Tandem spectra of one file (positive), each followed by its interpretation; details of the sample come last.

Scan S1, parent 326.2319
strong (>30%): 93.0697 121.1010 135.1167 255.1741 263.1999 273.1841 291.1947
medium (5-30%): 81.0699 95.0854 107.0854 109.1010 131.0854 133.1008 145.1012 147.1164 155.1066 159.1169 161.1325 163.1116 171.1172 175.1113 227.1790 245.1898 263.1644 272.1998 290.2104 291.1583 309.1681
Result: Fragments with one fitting formula: 163.1116 C11H15O+, 161.1325 C12H17+, 155.1066 C9H15O2+, 147.1164 C11H15+, 135.1167 C10H15+, 121.1010 C9H13+, 109.1010 C8H13+, 107.0854 C8H11+, 95.0854 C7H11+, 93.0697 C7H9+, 81.0699 C6H9+. Formula: undetermined. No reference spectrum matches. Retention time: 8.0 min.

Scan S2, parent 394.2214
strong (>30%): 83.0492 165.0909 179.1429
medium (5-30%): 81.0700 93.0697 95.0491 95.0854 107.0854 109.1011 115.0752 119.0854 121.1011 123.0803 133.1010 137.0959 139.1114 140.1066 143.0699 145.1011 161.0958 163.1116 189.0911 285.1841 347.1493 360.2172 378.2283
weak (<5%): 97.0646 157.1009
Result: Fragments with one fitting formula: 165.0909 C10H13O2+, 163.1116 C11H15O+, 143.0699 C7H11O3+, 140.1066 C8H14NO+, 139.1114 C9H15O+, 137.0959 C9H13O+, 123.0803 C8H11O+, 121.1011 C9H13+, 119.0854 C9H11+, 115.0752 C6H11O2+, 109.1011 C8H13+, 107.0854 C8H11+, 95.0854 C7H11+, 95.0491 C6H7O+, 93.0697 C7H9+, 83.0492 C5H7O+, 81.0700 C6H9+. Formula: undetermined. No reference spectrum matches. Retention time: 8.1 min.

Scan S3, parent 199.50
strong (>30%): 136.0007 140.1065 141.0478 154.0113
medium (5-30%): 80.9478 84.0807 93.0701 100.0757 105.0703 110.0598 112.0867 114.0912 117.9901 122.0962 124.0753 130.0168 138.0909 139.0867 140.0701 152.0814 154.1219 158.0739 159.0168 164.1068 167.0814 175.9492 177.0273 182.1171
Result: Formula: undetermined. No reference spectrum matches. Retention time: 0.6 min.

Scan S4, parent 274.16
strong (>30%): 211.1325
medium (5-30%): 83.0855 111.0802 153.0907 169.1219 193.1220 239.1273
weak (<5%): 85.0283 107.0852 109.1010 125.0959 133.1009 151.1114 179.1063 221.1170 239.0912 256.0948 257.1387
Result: Fragments with one fitting formula: 111.0802 C7H11O+, 83.0855 C6H11+. Formula: undetermined. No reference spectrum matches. Retention time: 4.5 min.

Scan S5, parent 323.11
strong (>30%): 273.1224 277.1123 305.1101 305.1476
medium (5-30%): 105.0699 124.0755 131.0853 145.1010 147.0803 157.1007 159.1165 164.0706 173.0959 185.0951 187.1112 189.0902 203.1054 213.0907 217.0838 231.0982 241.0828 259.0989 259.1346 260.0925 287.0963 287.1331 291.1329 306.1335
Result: Fragments with one fitting formula: 159.1165 C12H15+, 157.1007 C12H13+, 131.0853 C10H11+, 124.0755 C7H10NO+, 105.0699 C8H9+. Formula: undetermined. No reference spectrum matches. Retention time: 3.4 min.

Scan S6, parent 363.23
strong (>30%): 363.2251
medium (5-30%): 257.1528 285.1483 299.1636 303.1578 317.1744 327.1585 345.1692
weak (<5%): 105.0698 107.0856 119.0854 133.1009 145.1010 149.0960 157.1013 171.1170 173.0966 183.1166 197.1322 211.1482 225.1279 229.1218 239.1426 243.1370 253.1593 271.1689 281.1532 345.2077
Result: Fragments with one fitting formula: 171.1170 C13H15+, 157.1013 C12H13+, 149.0960 C10H13O+, 119.0854 C9H11+, 107.0856 C8H11+, 105.0698 C8H9+. Formula: undetermined. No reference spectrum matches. Retention time: 6.7 min.

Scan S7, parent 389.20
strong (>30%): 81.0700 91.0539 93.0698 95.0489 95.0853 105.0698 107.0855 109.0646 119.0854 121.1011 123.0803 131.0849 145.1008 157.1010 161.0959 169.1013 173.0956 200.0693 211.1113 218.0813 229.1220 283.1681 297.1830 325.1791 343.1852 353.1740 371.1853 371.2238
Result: Fragments with one fitting formula: 169.1013 C13H13+, 157.1010 C12H13+, 131.0849 C10H11+, 123.0803 C8H11O+, 121.1011 C9H13+, 119.0854 C9H11+, 109.0646 C7H9O+, 107.0855 C8H11+, 105.0698 C8H9+, 95.0853 C7H11+, 95.0489 C6H7O+, 93.0698 C7H9+, 91.0539 C7H7+, 81.0700 C6H9+. Possible markers: 91.0539 (benzyl or tropylium). Formula: undetermined. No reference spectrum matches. Retention time: 7.7 min.

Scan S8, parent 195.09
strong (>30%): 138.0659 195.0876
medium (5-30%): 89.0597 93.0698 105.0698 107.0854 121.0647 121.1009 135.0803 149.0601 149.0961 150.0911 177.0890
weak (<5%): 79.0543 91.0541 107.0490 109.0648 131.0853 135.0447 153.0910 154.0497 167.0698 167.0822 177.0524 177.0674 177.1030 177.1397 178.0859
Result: Fragments with one fitting formula: 154.0497 C7H8NO3+, 153.0910 C9H13O2+, 150.0911 C9H12NO+, 149.0961 C10H13O+, 135.0803 C9H11O+, 131.0853 C10H11+, 121.1009 C9H13+, 121.0647 C8H9O+, 105.0698 C8H9+, 93.0698 C7H9+, 91.0541 C7H7+, 89.0597 C4H9O2+, 79.0543 C6H7+. Possible markers: 89.0597 (polyethylene glycol unit). Formula: undetermined. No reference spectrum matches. Retention time: 3.3 min.

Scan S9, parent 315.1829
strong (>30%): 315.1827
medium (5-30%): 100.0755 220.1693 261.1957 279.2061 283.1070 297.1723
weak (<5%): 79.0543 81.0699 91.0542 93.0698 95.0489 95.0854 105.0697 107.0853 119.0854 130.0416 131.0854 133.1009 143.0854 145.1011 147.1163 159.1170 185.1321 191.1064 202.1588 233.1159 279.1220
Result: Fragments with one fitting formula: 159.1170 C12H15+, 147.1163 C11H15+, 143.0854 C11H11+, 131.0854 C10H11+, 119.0854 C9H11+, 107.0853 C8H11+, 105.0697 C8H9+, 100.0755 C5H10NO+, 95.0854 C7H11+, 95.0489 C6H7O+, 93.0698 C7H9+, 91.0542 C7H7+, 81.0699 C6H9+, 79.0543 C6H7+. Possible markers: 91.0542 (benzyl or tropylium). Formula: undetermined. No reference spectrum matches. Retention time: 4.3 min.

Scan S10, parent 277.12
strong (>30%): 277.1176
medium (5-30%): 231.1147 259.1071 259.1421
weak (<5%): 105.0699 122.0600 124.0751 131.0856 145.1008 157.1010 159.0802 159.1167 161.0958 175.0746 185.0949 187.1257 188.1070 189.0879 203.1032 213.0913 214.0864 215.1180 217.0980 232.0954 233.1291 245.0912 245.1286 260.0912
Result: Fragments with one fitting formula: 159.1167 C12H15+, 157.1010 C12H13+, 131.0856 C10H11+, 124.0751 C7H10NO+, 122.0600 C7H8NO+, 105.0699 C8H9+. Formula: undetermined. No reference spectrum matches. Retention time: 3.4 min.

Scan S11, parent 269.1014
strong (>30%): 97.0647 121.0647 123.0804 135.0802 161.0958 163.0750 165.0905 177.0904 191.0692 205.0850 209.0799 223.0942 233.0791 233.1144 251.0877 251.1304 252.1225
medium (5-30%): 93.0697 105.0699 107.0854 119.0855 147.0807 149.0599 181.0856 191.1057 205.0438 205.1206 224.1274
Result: Fragments with one fitting formula: 135.0802 C9H11O+, 123.0804 C8H11O+, 121.0647 C8H9O+, 119.0855 C9H11+, 107.0854 C8H11+, 105.0699 C8H9+, 97.0647 C6H9O+, 93.0697 C7H9+. Formula: undetermined. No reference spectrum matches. Retention time: 3.2 min.

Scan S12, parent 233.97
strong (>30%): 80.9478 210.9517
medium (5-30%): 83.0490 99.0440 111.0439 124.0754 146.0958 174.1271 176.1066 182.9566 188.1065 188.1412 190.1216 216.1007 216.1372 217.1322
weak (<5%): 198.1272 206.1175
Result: Formula: undetermined. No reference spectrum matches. Retention time: 0.6 min.

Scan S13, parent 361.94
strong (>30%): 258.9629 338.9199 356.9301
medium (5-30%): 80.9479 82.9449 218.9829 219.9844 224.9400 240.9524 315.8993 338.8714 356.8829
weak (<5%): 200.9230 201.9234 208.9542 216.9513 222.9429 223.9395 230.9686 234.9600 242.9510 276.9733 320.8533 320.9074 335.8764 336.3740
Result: Likely inorganic or metal-containing ion. Retention time: 0.6 min.

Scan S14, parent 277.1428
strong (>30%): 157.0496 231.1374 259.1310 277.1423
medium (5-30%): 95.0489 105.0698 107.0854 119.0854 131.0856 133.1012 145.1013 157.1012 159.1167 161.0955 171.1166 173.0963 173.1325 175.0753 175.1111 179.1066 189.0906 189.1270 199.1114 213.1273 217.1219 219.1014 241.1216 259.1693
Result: Fragments with one fitting formula: 173.1325 C13H17+, 171.1166 C13H15+, 161.0955 C11H13O+, 159.1167 C12H15+, 157.1012 C12H13+, 157.0496 C7H9O4+, 131.0856 C10H11+, 119.0854 C9H11+, 107.0854 C8H11+, 105.0698 C8H9+, 95.0489 C6H7O+. Formula: undetermined. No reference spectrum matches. Retention time: 6.9 min.

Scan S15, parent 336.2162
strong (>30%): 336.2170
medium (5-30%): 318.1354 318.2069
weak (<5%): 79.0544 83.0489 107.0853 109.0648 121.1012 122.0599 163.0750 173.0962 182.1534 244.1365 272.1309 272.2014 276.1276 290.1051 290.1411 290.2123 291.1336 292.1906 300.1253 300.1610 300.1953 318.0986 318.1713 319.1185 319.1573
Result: Fragments with one fitting formula: 122.0599 C7H8NO+, 121.1012 C9H13+, 109.0648 C7H9O+, 107.0853 C8H11+, 83.0489 C5H7O+, 79.0544 C6H7+. Formula: undetermined. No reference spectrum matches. Retention time: 4.4 min.
